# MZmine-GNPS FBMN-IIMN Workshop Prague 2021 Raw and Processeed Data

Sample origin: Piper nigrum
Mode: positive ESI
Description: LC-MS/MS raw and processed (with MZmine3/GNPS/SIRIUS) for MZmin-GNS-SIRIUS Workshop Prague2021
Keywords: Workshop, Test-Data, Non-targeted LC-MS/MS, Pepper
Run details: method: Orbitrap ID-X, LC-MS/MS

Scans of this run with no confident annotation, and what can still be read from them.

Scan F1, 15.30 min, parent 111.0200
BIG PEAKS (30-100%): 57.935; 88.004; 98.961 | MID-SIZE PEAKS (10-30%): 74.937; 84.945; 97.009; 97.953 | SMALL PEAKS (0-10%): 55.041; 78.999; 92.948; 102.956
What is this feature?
Reads as inorganic or metal-containing ion.

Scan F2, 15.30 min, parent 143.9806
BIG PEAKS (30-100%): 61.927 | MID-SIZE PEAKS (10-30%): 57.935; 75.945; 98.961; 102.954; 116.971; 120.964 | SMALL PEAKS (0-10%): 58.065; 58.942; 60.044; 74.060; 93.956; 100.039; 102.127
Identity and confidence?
Reads as inorganic or metal-containing ion.

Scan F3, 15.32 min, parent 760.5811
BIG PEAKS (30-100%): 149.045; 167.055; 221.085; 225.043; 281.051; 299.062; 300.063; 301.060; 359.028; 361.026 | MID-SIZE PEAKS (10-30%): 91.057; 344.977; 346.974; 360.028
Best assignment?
No confident formula. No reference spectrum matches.

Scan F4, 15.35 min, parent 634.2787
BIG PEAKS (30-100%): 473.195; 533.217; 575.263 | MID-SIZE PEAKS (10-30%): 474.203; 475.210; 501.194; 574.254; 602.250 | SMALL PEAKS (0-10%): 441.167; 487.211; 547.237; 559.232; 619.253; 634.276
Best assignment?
Mass differences fit CH4O to 602.250, C2H4O2 to 574.254. No confident formula. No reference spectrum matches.

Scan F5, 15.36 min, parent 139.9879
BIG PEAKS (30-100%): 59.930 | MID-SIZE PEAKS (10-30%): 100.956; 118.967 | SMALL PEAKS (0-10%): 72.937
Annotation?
Reads as inorganic or metal-containing ion.

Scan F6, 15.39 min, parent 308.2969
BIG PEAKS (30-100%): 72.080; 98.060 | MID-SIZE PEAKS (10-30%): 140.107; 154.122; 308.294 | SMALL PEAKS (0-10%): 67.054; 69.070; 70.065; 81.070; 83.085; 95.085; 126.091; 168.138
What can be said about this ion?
Fragments: 154.122 C9H16NO+, 140.107 C8H14NO+, 98.060 C5H8NO+, 72.080 C4H10N+. A weak lead: FA 16:1 amide of pyrrolidine, C20H37NO, [M+H]+.

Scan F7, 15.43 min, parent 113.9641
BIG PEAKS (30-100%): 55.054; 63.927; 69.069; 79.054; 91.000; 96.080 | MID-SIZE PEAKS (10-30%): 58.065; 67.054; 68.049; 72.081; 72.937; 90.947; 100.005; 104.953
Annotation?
No confident formula. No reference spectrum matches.

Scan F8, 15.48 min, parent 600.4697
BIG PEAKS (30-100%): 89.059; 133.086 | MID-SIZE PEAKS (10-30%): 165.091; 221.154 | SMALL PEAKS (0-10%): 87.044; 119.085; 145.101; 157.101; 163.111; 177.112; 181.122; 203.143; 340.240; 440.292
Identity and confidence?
Assigned ions: 221.154 C14H21O2+, 165.091 C10H13O2+, 133.086 C6H13O3+, 89.059 C4H9O2+. Likely Polidocanol, CCCCCCCCCCCCOCCOCCOCCOCCOCCOCCOCCOCCOCCO or a close isomer (C30H62O10, [M+NH4]+).
Chance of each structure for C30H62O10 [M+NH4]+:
  Polidocanol, CCCCCCCCCCCCOCCOCCOCCOCCOCCOCCOCCOCCOCCO (0.82)
  CCCCCCCCCCCCC(O)COCCOCCOCCOCCOCCOCCOCCOCCO (0.03)
  something else (0.15)

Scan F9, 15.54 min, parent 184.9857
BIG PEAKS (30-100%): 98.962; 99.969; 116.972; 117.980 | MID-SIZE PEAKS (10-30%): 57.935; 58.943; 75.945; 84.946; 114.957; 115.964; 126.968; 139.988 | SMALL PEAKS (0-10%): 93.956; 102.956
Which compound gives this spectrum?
Reads as inorganic or metal-containing ion.

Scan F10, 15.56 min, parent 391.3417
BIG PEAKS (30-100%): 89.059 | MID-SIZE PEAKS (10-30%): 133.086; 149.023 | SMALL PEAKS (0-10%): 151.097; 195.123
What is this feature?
Tentatively 2-[2-[2-(2-tetradecoxyethoxy)ethoxy]ethoxy]ethanol, CCCCCCCCCCCCCCOCCOCCOCCOCCO or a related isomer (C22H46O5, [M+H]+). Class: Organooxygen compounds.
Chance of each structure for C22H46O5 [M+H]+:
  2-[2-[2-(2-tetradecoxyethoxy)ethoxy]ethoxy]ethanol, CCCCCCCCCCCCCCOCCOCCOCCOCCO (0.69)
  something else (0.31)

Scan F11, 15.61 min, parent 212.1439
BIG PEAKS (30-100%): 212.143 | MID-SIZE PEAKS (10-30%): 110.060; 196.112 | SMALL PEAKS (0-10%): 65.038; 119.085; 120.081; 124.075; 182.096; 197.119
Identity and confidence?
Fragment formulas: 196.112 C14H14N+, 182.096 C13H12N+, 120.081 C8H10N+, 119.085 C9H11+. Tentative composition C15H18N+.

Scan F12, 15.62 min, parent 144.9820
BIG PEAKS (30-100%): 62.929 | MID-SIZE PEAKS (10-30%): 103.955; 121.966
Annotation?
Reads as inorganic or metal-containing ion.

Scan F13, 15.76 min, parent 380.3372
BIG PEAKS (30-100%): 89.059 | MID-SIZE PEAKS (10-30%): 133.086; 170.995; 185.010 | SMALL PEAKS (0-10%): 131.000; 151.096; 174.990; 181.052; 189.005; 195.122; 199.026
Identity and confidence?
Main product ions: 195.122 C8H19O5+, 151.096 C6H15O4+. Likely 3,6,9,12-Tetraoxatetracosan-1-ol, CCCCCCCCCCCCOCCOCCOCCOCCO or a close isomer (C20H42O5, [M+NH4]+).
Chance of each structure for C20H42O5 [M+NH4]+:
  3,6,9,12-Tetraoxatetracosan-1-ol, CCCCCCCCCCCCOCCOCCOCCOCCO (0.31)
  something else (0.69)

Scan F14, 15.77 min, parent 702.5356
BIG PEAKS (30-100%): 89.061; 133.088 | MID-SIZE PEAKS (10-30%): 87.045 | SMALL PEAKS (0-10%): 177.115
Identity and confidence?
Tentative composition C35H76NO12+.

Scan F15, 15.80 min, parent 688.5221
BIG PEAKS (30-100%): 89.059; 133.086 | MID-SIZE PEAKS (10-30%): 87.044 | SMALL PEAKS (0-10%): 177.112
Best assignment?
Fragments: 177.112 C8H17O4+, 133.086 C6H13O3+, 89.059 C4H9O2+, 87.044 C4H7O2+. Likely formula C34H70O12 ([M+NH4]+, ion C34H74NO12+). Class: Organooxygen compounds.
Chance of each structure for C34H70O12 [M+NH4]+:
  CCCCCCCCCCCCOCCOCCOCCOCCOCCOCCOCCOCCOCCOCCOCCO (0.36)
  CCCCCCCCCCC(C)OCCOCCOCCOCCOCCOCCOCCOCCOCCOCCOCCO (in silico) (0.04)
  something else (0.60)

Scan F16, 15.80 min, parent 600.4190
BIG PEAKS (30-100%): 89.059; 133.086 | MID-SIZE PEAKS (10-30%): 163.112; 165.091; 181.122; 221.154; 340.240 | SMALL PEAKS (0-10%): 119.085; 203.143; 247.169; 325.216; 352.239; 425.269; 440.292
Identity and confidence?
Low-mass fragments fit 165.091 C10H13O2+, 133.086 C6H13O3+, 89.059 C4H9O2+. No confident formula. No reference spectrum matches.

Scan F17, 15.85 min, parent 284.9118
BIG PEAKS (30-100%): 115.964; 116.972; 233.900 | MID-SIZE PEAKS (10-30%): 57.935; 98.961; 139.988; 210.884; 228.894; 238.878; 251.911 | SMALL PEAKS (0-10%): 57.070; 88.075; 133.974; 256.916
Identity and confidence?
Reads as inorganic or metal-containing ion.

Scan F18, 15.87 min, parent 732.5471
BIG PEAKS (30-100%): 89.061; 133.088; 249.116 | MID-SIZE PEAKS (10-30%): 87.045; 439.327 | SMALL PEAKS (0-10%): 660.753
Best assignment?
The ion is C36H78NO13+. This scan alone may not settle the call.

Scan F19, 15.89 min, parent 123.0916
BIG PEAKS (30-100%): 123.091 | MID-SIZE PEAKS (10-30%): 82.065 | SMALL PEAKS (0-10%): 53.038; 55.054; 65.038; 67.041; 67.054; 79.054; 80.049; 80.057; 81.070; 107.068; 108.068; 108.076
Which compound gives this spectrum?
Ranked ion formulas (unconfirmed): C7H11N2+, score 0.82. If right, neutral C7H10N2, [M+H]+. If C7H11N2+: main product ions: 82.065 C5H8N+, 79.054 C6H7+, 55.054 C4H7+. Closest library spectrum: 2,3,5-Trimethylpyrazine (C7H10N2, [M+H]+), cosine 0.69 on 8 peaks; too weak to name it.

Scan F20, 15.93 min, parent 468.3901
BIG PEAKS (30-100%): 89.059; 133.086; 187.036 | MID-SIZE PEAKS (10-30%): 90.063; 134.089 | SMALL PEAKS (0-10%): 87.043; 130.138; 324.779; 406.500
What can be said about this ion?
Tentative composition C24H54NO7+.

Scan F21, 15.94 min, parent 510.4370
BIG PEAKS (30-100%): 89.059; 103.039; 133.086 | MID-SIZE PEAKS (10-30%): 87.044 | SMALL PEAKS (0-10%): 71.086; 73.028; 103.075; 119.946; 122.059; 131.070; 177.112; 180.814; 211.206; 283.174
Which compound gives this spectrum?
Peaks explained: 283.174 C12H27O7+, 103.039 C4H7O3+, 87.044 C4H7O2+, 73.028 C3H5O2+. Tentatively CCCCCCCCCCCCCCCOCCOCCOCCOCCOCCOCCO or a related isomer (C27H56O7, [M+NH4]+).
Chance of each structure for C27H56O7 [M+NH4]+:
  CCCCCCCCCCCCCCCOCCOCCOCCOCCOCCOCCO (0.67)
  something else (0.33)

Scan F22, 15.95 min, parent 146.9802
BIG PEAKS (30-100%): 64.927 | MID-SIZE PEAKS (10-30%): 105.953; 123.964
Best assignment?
Reads as inorganic or metal-containing ion. This scan alone may not settle the call.

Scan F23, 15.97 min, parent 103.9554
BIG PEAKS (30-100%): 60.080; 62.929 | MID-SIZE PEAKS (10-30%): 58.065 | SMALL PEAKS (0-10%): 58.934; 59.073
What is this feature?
No confident formula. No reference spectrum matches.

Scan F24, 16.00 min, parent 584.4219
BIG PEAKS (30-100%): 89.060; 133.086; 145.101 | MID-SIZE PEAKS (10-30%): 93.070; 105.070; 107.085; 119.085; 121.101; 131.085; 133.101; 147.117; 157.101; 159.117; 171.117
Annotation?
Low-mass fragments fit 145.101 C11H13+, 133.086 C6H13O3+, 89.060 C4H9O2+. No confident formula. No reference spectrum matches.

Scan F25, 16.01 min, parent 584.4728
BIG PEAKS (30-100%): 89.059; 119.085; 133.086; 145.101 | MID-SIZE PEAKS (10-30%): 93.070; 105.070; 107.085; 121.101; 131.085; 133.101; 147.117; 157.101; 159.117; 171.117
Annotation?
Likely formula C30H62O9 ([M+NH4]+, ion C30H66NO9+). This scan alone may not settle the call.
Chance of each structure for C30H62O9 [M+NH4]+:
  CCCCCCCCCCCCCCOCCOCCOCCOCCOCCOCCOCCOCCO (0.36)
  something else (0.64)

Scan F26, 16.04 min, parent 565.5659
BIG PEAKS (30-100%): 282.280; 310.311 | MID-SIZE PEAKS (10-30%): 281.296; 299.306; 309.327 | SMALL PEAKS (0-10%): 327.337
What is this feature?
Tentative composition C36H73N2O2+. This spectrum alone may not be enough to confirm it.

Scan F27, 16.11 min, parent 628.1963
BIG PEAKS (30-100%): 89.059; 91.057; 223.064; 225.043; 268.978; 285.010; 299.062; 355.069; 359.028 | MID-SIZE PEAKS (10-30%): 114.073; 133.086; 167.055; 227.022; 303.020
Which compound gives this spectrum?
Reads as siloxane background ion.

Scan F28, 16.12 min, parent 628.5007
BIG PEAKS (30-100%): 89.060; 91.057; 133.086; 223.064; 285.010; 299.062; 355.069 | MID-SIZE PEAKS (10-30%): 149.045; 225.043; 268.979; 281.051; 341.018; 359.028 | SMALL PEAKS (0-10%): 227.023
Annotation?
Low-mass fragments fit 133.086 C6H13O3+, 89.060 C4H9O2+. No confident formula. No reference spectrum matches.

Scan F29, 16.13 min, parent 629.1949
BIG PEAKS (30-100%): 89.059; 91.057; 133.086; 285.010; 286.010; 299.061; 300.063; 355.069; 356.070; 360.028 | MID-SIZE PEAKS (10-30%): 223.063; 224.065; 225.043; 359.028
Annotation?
Reads as siloxane background ion. This scan alone may not settle the call.
